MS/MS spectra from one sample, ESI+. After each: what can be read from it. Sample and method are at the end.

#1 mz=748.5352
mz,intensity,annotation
147.0437,100,C9H7O2+
67.0549,47,C5H7+
81.0704,47,C6H9+
95.0857,44,C7H11+
119.0492,32,C8H7O+
91.0545,25,C7H7+
69.0705,23,C5H9+
79.0546,22,C6H7+
93.0701,20,C7H9+
121.1012,19,C9H13+
109.1013,17,C8H13+
713.4983,17,C43H69O8+ (loss of H2O + NH3)
55.0550,15,C4H7+
279.2310,15,
531.4415,14,C34H59O4+
107.0857,14,C8H11+
513.4283,11,
119.0857,11,C9H11+
135.1166,10,C10H15+
105.0701,9,C8H9+
83.0860,9,C6H11+
549.4476,8,
Call: Likely formula C43H70O9 ([M+NH4]+, ion C43H74NO9+). Estimated probability 0.82. CE 27.5.

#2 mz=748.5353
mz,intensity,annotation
147.0438,100,C9H7O2+
81.0703,48,C6H9+
67.0549,45,C5H7+
95.0859,44,C7H11+
119.0491,35,C8H7O+
69.0705,28,C5H9+
93.0702,27,C7H9+
91.0546,23,C7H7+
109.1015,21,C8H13+
79.0547,20,C6H7+
55.0550,19,C4H7+
279.2313,18,C18H31O2+
713.4946,16,
121.1017,15,C9H13+
531.4382,13,
107.0858,13,C8H11+
92.0910,12,
135.1168,12,C10H15+
83.0859,11,C6H11+
513.4286,11,
297.2420,9,C18H33O3+
105.0701,9,C8H9+
Call: Likely formula C43H70O9 ([M+NH4]+, ion C43H74NO9+). Estimated probability 0.82. CE 27.5.

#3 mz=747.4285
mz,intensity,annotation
747.4269,100,C39H64NaO12+ (precursor)
249.1098,10,C12H18NaO4+
467.1880,10,C21H32NaO10+
92.0866,7,
61.0291,7,C2H5O2+
67.0549,4,C5H7+
93.0702,4,C7H9+
81.0705,4,C6H9+
521.3086,4,C27H46NaO8+
95.0858,3,C7H11+
79.0547,3,C6H7+
85.0289,2,C4H5O2+
107.0856,2,C8H11+
73.0291,2,C3H5O2+
509.0286,2,
163.1118,2,C11H15O+
470.1791,2,C22H30O11+•
55.0551,2,C4H7+
135.1167,2,C10H15+
165.0883,2,C8H14NaO2+
274.2033,2,
105.0703,2,C8H9+
Call: Best ion formula, uncertain: C39H64NaO12+. Estimated probability 0.57. CE 27.5.

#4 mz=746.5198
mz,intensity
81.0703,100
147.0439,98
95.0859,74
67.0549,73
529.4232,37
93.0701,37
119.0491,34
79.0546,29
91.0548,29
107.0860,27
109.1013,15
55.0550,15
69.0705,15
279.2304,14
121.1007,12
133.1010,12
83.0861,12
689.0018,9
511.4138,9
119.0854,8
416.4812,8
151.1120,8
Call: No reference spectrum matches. Candidate ion formulas, none certain: C43H72NO9+ 0.71. Top candidate: [M+H]+ of C43H71NO9. Assuming C43H72NO9+: assigned ions: 511.4138 C34H55O3+, 151.1120 C10H15O+, 147.0439 C9H7O2+, 133.1010 C10H13+, 121.1007 C9H13+, 119.0854 C9H11+, 119.0491 C8H7O+, 109.1013 C8H13+, 107.0860 C8H11+, 95.0859 C7H11+, 93.0701 C7H9+, 91.0548 C7H7+, 83.0861 C6H11+, 81.0703 C6H9+, 79.0546 C6H7+, 69.0705 C5H9+, 67.0549 C5H7+, 55.0550 C4H7+. CE 27.5.

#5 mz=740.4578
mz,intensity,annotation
335.2572,100,C21H35O3+
543.3669,86,C33H51O6+
93.0702,69,C7H9+
95.0858,66,C7H11+
163.1114,57,C11H15O+
67.0549,55,C5H7+
81.0703,54,C6H9+
135.1166,54,C10H15+
227.1273,51,C12H19O4+
79.0547,50,C6H7+
107.0857,44,C8H11+
283.1532,42,C15H23O5+
145.1010,32,C11H13+
121.1012,23,C9H13+
55.0550,20,C4H7+
91.0546,19,C7H7+
69.0705,17,C5H9+
119.0855,15,C9H11+
57.0343,15,C3H5O+
105.0701,14,C8H9+
109.1014,14,C8H13+
83.0860,12,C6H11+
Call: Best ion formula, uncertain: C39H66NO12+. Estimated probability 0.64. CE 27.5.

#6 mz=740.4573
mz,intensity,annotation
283.1534,100,C15H23O5+
93.0702,76,C7H9+
335.2572,72,C21H35O3+
81.0704,69,C6H9+
67.0549,65,C5H7+
79.0547,61,C6H7+
543.3672,55,C33H51O6+
95.0858,50,C7H11+
107.0857,48,C8H11+
55.0551,40,C4H7+
91.0547,33,C7H7+
109.1015,26,C8H13+
57.0343,26,C3H5O+
145.1011,26,C11H13+
163.1111,26,C11H15O+
83.0861,25,C6H11+
105.0702,24,C8H9+
119.0854,22,C9H11+
135.1167,21,C10H15+
121.1012,21,C9H13+
83.0497,21,C5H7O+
55.0186,16,C3H3O+
Call: Best ion formula, uncertain: C39H66NO12+. Estimated probability 0.64. CE 27.5.

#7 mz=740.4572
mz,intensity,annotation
335.2570,100,
283.1534,95,C15H23O5+
93.0702,87,C7H9+
79.0547,79,C6H7+
543.3672,78,C33H51O6+
81.0704,77,C6H9+
67.0549,74,C5H7+
95.0857,61,C7H11+
107.0857,45,C8H11+
91.0546,42,C7H7+
55.0550,38,C4H7+
145.1012,30,C11H13+
57.0343,30,C3H5O+
121.1014,29,C9H13+
135.1166,29,C10H15+
105.0701,29,C8H9+
163.1114,29,C11H15O+
119.0855,26,C9H11+
83.0861,24,C6H11+
131.0852,24,C10H11+
117.0697,21,C9H9+
261.2211,20,C18H29O+
Call: Best ion formula, uncertain: C39H66NO12+. Estimated probability 0.64. CE 27.5.

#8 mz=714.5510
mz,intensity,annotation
262.2522,100,C18H32N+
516.4765,29,C34H62NO2+
94.0654,22,C6H8N+
534.4872,20,C34H64NO3+
81.0703,12,C6H9+
67.0549,11,C5H7+
95.0732,11,
79.0547,10,C6H7+
91.0545,10,C7H7+
95.0857,10,C7H11+
93.0702,9,C7H9+
250.2525,9,C17H32N+
69.0705,8,C5H9+
696.5387,8,
280.2622,8,
82.0656,8,C5H8N+
105.0701,8,C8H9+
55.0550,7,C4H7+
121.1010,6,C9H13+
96.0811,6,C6H10N+
119.0854,6,C9H11+
83.0859,5,C6H11+
Call: A weak lead: HexCer 34:2;O3, C40H75NO9, [M+H]+. Estimated probability 0.60. CE 27.5.

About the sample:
Study organism: Crataegus pinnatifida
Mass spectrometer: Q Exactive
Data set: Reference metabolome of Crataegus pinnatifida, several tissues, redundant spectra removed
